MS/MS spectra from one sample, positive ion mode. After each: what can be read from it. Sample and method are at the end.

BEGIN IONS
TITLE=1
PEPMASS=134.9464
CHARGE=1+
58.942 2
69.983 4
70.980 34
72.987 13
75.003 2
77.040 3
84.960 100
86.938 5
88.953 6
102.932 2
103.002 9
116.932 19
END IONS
Reads as inorganic or metal-containing ion. Eluted at 7.6 min.

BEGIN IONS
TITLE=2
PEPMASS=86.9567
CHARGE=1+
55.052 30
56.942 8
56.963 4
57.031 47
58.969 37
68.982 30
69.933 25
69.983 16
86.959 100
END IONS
Reads as inorganic or metal-containing ion. A better scan would help confirm this. Eluted at 7.6 min.

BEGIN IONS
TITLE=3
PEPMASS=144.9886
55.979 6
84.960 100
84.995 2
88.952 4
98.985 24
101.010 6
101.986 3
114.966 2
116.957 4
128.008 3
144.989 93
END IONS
Reads as inorganic or metal-containing ion. Eluted at 7.6 min.

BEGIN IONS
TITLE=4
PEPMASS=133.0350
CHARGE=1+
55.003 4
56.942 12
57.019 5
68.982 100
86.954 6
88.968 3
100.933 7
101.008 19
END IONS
Reads as magnesium adduct ion (MgC3H9O4+). Eluted at 7.8 min.

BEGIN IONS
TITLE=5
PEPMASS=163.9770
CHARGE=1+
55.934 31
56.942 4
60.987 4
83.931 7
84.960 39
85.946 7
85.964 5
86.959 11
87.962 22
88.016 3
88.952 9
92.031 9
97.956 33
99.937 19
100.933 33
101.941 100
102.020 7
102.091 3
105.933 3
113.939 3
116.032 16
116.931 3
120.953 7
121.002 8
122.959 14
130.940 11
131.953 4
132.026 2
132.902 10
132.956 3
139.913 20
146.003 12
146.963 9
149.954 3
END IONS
Reads as inorganic or metal-containing ion. A better scan would help confirm this. Eluted at 8.0 min.

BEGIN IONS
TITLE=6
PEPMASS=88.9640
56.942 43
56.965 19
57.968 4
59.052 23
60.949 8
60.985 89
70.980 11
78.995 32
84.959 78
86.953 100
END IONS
Reads as inorganic or metal-containing ion. Eluted at 8.1 min.

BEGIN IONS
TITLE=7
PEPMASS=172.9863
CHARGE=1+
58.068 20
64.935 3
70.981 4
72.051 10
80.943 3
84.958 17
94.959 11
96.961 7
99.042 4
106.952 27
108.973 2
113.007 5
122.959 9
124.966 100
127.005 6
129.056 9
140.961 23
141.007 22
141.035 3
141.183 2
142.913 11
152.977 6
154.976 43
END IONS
Reads as inorganic or metal-containing ion. A better scan would help confirm this. Eluted at 8.1 min.

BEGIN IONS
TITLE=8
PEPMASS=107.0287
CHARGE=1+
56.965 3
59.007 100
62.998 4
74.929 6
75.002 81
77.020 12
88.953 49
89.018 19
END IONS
Losses from the precursor: H2O to 89.018, CH4O to 75.002. No formula scored well. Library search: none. Eluted at 8.2 min.

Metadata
Instrument: 6545 Q-TOF LC/MS
Sample: run type: blank
Project: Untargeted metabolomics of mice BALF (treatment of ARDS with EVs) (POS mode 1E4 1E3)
